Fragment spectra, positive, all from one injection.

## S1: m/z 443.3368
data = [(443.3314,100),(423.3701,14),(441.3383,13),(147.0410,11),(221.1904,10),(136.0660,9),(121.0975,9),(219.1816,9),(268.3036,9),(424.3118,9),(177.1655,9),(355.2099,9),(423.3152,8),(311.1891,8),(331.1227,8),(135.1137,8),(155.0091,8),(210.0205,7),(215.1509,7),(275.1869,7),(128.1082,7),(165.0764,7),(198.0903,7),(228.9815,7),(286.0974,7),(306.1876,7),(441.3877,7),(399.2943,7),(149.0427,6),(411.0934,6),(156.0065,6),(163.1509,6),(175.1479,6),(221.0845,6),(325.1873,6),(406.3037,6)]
Tentative composition C23H48NaO6+. Another ion of the same compound would help confirm this. tR 6.6 min.

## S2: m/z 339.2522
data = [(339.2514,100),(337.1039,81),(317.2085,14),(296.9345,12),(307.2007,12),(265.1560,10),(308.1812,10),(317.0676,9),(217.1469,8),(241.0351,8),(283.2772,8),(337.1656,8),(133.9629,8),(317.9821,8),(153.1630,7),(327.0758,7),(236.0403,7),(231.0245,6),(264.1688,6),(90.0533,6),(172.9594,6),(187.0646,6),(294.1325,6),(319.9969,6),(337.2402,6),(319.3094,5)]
Tentative composition C20H35O4+. This scan alone may not settle the call. tR 6.6 min.

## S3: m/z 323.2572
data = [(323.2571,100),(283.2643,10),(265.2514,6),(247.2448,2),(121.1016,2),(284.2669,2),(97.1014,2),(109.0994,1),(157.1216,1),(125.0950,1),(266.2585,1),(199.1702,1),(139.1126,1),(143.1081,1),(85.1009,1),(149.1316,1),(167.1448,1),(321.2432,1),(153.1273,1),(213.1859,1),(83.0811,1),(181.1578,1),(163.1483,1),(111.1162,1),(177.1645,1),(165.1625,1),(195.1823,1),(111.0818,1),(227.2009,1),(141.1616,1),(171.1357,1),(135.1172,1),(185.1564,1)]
Tentative composition C18H36NaO3+. (p = 0.85). tR 6.3 min.
Fragment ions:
- 323.2571 = precursor
- 283.2643 = C18H35O2+ (loss of HNaO)
- 227.2009 = C14H27O2+ (loss of C4H9NaO)
- 213.1859 = C13H25O2+
- 199.1702 = C12H23O2+
- 177.1645 = C13H21+
- 163.1483 = C12H19+
- 157.1216 = C9H17O2+
- 153.1273 = C10H17O+
- 149.1316 = C11H17+
- 143.1081 = C8H15O2+
- 139.1126 = C9H15O+
- 135.1172 = C10H15+
- 121.1016 = C9H13+
- 111.1162 = C8H15+
- 111.0818 = C7H11O+
- 97.1014 = C7H13+
- 85.1009 = C6H13+

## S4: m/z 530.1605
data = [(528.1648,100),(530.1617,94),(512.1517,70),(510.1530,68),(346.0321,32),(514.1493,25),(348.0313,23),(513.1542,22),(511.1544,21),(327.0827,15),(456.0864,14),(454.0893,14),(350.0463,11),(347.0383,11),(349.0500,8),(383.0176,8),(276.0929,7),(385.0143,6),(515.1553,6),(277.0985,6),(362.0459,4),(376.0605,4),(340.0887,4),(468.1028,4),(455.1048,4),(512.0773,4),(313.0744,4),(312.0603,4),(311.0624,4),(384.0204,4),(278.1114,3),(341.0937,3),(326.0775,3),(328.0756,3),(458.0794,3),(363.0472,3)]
Neutral losses: H2O to 512.1517, HF to 510.1530, C8H13NO5 to 327.0827. No formula scored well. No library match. tR 6.4 min.

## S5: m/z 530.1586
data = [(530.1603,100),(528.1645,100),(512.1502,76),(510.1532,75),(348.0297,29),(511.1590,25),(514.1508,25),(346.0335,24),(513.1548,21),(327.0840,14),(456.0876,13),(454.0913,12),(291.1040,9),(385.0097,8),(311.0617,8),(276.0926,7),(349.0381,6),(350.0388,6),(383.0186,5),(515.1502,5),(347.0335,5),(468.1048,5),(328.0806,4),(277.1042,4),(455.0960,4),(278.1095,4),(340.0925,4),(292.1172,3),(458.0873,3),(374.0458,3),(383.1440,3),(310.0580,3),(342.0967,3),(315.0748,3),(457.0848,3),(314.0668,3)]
Neutral losses: H2O to 512.1502, HF to 510.1532. No formula scored well. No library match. tR 6.4 min.

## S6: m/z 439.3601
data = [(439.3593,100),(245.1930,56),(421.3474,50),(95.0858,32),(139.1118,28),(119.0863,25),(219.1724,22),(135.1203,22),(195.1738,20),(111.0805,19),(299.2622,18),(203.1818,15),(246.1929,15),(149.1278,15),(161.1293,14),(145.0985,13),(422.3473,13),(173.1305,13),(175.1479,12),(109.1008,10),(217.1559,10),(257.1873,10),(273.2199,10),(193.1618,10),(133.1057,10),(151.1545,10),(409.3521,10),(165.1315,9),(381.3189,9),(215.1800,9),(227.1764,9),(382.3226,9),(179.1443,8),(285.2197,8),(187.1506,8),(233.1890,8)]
Tentative composition C30H47O2+. (p = 0.53). tR 6.6 min.
Fragment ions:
- 439.3593 = precursor
- 421.3474 = C30H45O+ (loss of H2O)
- 285.2197 = C20H29O+
- 273.2199 = C19H29O+
- 257.1873 = C18H25O+
- 233.1890 = C16H25O+
- 219.1724 = C15H23O+
- 215.1800 = C16H23+
- 195.1738 = C13H23O+
- 179.1443 = C12H19O+
- 175.1479 = C13H19+
- 139.1118 = C9H15O+
- 119.0863 = C9H11+
- 111.0805 = C7H11O+
- 109.1008 = C8H13+
- 95.0858 = C7H11+

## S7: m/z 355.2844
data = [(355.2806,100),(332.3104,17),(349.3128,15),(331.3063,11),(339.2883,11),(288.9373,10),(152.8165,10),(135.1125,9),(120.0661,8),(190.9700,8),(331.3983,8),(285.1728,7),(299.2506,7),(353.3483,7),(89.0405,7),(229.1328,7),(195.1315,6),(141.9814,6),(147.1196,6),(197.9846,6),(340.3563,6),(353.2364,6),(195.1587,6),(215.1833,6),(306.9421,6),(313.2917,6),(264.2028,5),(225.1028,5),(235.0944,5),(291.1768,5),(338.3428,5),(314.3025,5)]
Composition C21H39O4+; not identified further. This scan alone may not settle the call. tR 6.6 min.

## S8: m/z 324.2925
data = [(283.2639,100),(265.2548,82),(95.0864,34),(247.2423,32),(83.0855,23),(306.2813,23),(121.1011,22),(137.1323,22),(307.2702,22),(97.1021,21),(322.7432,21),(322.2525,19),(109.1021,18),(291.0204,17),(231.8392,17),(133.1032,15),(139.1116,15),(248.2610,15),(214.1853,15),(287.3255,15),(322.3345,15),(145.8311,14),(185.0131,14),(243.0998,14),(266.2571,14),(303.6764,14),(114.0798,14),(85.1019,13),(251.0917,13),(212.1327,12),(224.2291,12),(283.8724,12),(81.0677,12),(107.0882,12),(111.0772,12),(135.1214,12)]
Tentative composition C20H38NO2+. (p = 0.56). tR 6.4 min.
Fragment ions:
- 306.2813 = C20H36NO+ (loss of H2O)
- 283.2639 = C18H35O2+ (loss of C2H3N)
- 265.2548 = C18H33O+ (loss of C2H5NO)
- 247.2423 = C18H31+ (loss of C2H7NO2)
- 139.1116 = C9H15O+
- 137.1323 = C10H17+
- 121.1011 = C9H13+
- 109.1021 = C8H13+
- 97.1021 = C7H13+
- 95.0864 = C7H11+
- 85.1019 = C6H13+
- 83.0855 = C6H11+

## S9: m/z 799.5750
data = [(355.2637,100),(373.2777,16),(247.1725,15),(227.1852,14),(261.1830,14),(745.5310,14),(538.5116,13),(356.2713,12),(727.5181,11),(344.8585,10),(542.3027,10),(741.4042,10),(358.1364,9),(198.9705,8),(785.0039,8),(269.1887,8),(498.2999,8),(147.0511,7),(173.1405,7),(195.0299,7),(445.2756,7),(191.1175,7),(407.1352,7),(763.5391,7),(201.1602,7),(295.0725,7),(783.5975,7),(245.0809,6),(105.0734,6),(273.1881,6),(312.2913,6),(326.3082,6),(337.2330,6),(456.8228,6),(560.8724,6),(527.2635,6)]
Tentative composition C48H79O9+. (p = 0.65). tR 6.6 min.
Fragment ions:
- 745.5310 = C44H73O9+ (loss of C4H6)
- 727.5181 = C44H71O8+ (loss of C4H8O)
- 445.2756 = C23H41O8+
- 407.1352 = C20H23O9+
- 355.2637 = C24H35O2+
- 295.0725 = C21H11O2+
- 269.1887 = C19H25O+
- 261.1830 = C17H25O2+
- 245.0809 = C14H13O4+
- 195.0299 = C9H7O5+
Chance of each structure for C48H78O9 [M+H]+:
- CC(CCC(=O)OC1CCC2(C)C(C1)CC(O)C1C2CC(O)C2(C)C(C(C)CCC(=O)O)CCC12)C1CCC2C3C(O)CC4CC(O)CCC4(C)C3CC(O)C12C 32%
- other 68%

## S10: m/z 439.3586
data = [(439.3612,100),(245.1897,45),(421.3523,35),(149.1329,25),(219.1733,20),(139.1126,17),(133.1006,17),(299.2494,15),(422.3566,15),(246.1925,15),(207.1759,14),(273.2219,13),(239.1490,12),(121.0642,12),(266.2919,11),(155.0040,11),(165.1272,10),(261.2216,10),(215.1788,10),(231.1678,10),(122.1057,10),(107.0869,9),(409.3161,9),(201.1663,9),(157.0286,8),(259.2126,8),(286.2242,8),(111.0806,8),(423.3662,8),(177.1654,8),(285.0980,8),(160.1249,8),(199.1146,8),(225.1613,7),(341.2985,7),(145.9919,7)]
Composition C30H47O2+; not identified further. tR 6.6 min.

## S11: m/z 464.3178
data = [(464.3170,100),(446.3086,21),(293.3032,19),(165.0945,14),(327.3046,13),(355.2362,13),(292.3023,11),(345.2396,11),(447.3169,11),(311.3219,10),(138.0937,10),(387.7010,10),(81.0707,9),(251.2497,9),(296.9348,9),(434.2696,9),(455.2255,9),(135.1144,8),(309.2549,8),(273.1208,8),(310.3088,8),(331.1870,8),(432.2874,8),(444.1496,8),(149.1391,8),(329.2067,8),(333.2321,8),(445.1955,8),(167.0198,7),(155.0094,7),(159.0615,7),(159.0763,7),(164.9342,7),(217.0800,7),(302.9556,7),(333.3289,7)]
Tentative composition C23H47NO6P+. This scan alone may not settle the call. tR 6.4 min.

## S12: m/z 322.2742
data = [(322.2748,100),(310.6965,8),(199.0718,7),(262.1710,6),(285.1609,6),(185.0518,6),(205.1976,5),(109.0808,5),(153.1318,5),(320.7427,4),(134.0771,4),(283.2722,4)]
Tentative composition C20H36NO2+. This scan alone may not settle the call. tR 6.6 min.

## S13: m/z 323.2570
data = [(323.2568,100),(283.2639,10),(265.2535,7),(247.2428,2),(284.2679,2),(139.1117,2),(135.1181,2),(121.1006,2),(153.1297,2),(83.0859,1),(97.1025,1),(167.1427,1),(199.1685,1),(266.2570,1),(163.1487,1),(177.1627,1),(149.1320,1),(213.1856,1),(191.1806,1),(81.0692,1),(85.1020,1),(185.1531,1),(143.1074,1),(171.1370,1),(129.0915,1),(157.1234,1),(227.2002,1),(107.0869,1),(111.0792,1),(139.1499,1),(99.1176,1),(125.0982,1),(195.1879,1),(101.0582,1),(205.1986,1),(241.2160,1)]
Tentative composition C18H36NaO3+. (p = 0.85). tR 6.4 min.
Fragment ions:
- 323.2568 = precursor
- 283.2639 = C18H35O2+ (loss of HNaO)
- 265.2535 = C18H33O+ (loss of H3NaO2)
- 247.2428 = C18H31+ (loss of H5NaO3)
- 241.2160 = C15H29O2+ (loss of C3H7NaO)
- 227.2002 = C14H27O2+ (loss of C4H9NaO)
- 213.1856 = C13H25O2+
- 199.1685 = C12H23O2+
- 185.1531 = C11H21O2+
- 171.1370 = C10H19O2+
- 167.1427 = C11H19O+
- 163.1487 = C12H19+
- 157.1234 = C9H17O2+
- 149.1320 = C11H17+
- 143.1074 = C8H15O2+
- 139.1117 = C9H15O+
- 135.1181 = C10H15+
- 129.0915 = C7H13O2+
- 121.1006 = C9H13+
- 107.0869 = C8H11+
- 101.0582 = C5H9O2+
- 99.1176 = C7H15+
- 97.1025 = C7H13+
- 85.1020 = C6H13+
- 83.0859 = C6H11+
- 81.0692 = C6H9+

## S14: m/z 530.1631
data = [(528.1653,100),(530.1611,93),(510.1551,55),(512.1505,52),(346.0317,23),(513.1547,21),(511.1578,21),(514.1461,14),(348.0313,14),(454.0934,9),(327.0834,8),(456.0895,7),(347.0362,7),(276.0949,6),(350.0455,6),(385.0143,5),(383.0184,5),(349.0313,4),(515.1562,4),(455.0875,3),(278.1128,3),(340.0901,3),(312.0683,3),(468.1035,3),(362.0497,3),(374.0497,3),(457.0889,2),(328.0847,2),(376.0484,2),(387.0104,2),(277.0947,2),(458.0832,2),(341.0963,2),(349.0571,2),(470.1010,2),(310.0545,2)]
Neutral losses: H2O to 512.1505, HF to 510.1551. No formula scored well. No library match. tR 6.3 min.

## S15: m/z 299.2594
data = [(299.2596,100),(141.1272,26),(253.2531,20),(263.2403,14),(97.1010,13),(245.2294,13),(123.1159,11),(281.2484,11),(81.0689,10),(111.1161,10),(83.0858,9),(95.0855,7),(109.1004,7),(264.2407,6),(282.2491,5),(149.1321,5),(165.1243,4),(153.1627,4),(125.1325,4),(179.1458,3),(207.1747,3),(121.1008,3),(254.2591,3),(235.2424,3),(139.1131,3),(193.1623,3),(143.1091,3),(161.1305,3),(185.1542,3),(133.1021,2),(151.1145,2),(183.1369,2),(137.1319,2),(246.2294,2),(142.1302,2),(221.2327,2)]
Ion C18H35O3+, likely [M+H]+ of C18H34O3; structure open. (p = 0.87). tR 6.5 min.
Fragment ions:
- 299.2596 = precursor
- 281.2484 = C18H33O2+ (loss of H2O)
- 253.2531 = C17H33O+ (loss of CH2O2)
- 235.2424 = C17H31+ (loss of CH2O2 + H2O)
- 185.1542 = C11H21O2+
- 183.1369 = C11H19O2+
- 153.1627 = C11H21+
- 149.1321 = C11H17+
- 141.1272 = C9H17O+
- 139.1131 = C9H15O+
- 137.1319 = C10H17+
- 133.1021 = C10H13+
- 125.1325 = C9H17+
- 123.1159 = C9H15+
- 121.1008 = C9H13+
- 111.1161 = C8H15+
- 109.1004 = C8H13+
- 97.1010 = C7H13+
- 95.0855 = C7H11+
- 83.0858 = C6H11+
- 81.0689 = C6H9+
Chance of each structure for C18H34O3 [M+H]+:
- 10-Oxooctadecanoic acid, CCCCCCCCC(=O)CCCCCCCCC(=O)O 26%
- FA 18:1+1O, CCCCCCCCC1OC1CCCCCCCC(=O)O 5%
- other 69%

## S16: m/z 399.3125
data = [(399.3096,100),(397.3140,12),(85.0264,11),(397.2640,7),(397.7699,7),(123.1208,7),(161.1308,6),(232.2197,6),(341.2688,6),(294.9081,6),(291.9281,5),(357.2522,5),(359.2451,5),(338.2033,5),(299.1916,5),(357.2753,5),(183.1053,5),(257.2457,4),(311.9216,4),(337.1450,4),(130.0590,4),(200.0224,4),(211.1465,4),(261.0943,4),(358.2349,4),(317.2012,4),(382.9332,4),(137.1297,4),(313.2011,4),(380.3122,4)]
Tentative composition C21H44NaO5+. Another ion of the same compound would help confirm this. tR 6.6 min.

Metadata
Species: Homo sapiens
Mass spectrometer: impact
Study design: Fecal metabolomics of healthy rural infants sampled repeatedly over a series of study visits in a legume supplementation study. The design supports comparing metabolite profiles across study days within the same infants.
This injection: clinical group: healthy; material: feces; time: day 12; method: C18 reverse phase, ESI positive, Maxis Impact HD; extract: ethanol-water (9:1)
Data set: Malawi Legume Study
Accession: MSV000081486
